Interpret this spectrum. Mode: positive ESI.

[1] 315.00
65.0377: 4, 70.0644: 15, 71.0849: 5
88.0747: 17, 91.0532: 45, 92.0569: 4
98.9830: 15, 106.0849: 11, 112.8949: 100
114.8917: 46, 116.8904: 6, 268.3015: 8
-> Likely inorganic or metal-containing ion. This scan alone may not settle the call. tR 781 s.

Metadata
Study organism: Water
Preparation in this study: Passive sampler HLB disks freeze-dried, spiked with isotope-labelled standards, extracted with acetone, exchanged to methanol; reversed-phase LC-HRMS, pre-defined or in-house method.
Material: river water passive sampler extract
Method: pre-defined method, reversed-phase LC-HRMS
Tags: Network
